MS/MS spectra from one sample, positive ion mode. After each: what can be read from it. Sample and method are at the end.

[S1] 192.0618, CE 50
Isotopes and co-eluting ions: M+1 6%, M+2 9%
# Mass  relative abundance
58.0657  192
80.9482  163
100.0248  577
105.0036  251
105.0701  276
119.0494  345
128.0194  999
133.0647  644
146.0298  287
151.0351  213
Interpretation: Not annotated. RT = 14.6 min

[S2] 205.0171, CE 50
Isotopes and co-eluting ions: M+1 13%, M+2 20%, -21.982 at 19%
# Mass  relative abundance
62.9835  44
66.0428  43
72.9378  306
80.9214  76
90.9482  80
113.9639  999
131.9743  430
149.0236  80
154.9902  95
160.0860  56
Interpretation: Likely inorganic or metal-containing ion. RT = 14.6 min

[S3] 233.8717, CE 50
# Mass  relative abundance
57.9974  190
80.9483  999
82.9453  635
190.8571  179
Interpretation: Likely inorganic or metal-containing ion. RT = 14.7 min

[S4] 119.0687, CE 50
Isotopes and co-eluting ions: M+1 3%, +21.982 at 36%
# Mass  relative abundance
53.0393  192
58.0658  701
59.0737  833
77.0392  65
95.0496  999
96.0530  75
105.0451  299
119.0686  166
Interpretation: Best ion formula, uncertain: C8H8N+. The selected precursor is its M+1 isotope peak. RT = 14.9 min

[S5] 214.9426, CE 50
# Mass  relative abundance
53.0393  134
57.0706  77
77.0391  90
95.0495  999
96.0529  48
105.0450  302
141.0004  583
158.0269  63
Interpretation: Unassigned. The spectrum may be mixed. RT = 14.5 min

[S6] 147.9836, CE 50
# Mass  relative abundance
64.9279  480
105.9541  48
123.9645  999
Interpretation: Likely inorganic or metal-containing ion. RT = 14.9 min

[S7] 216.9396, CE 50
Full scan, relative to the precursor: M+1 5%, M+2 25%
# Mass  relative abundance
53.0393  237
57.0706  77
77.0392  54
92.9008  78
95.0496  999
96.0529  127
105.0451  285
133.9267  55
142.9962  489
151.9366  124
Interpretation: No confident match or formula. RT = 14.6 min

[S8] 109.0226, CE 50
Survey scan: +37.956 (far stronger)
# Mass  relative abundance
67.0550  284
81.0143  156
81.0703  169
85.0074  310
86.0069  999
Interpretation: No confident match or formula. RT = 14.5 min

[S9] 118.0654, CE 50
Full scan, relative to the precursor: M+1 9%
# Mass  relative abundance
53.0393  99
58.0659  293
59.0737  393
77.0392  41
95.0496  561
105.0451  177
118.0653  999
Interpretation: Main product ions: 77.0392 C6H5+, 53.0393 C4H5+. Ion formula C8H8N+; adduct and structure open. RT = 14.6 min

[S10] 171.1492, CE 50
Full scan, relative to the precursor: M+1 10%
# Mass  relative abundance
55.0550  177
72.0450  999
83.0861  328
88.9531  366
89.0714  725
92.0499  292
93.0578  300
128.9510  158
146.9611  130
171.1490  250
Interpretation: Fragment formulas: 92.0499 C6H6N+, 89.0714 C3H9N2O+, 83.0861 C6H11+, 72.0450 C3H6NO+, 55.0550 C4H7+. C9H19N2O+; most likely C9H18N2O as [M+H]+. No structure assigned. RT = 14.6 min.
Ranked candidates for C9H18N2O [M+H]+: 3-Cyclohexyl-1,1-dimethylurea, CN(C)C(=O)NC1CCCCC1 26% | none of these 74%

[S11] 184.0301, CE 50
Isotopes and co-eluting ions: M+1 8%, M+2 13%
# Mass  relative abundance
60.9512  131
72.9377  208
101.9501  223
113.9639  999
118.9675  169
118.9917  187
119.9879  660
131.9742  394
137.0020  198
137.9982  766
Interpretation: Likely inorganic or metal-containing ion. RT = 14.6 min

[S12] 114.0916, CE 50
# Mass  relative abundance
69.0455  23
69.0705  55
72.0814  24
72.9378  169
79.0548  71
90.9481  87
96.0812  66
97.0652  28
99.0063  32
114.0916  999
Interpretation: Assigned ions: 97.0652 C6H9O+, 96.0812 C6H10N+, 79.0548 C6H7+, 69.0705 C5H9+. Ion formula C6H12NO+; adduct and structure open. The spectrum may be mixed. RT = 14.6 min

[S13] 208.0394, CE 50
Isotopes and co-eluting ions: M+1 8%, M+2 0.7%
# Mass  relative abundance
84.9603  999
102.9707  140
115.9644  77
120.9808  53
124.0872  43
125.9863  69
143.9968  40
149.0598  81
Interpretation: Likely calcium adduct ion: CaC7H10N3O2+. RT = 14.8 min

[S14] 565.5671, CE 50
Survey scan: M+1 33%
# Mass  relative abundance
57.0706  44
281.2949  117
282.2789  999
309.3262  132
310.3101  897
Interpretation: Ion formula C36H73N2O2+; adduct and structure open. RT = 14.8 min

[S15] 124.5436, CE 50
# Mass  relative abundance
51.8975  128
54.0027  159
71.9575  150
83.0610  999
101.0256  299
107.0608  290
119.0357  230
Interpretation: Unknown. The spectrum may be mixed. RT = 14.8 min

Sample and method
Mass spectrometer: Thermo Q Exactive HF hybrid Orbitrap
Run type: pooled QC
Sample: material: Phytoplankton
Dataset: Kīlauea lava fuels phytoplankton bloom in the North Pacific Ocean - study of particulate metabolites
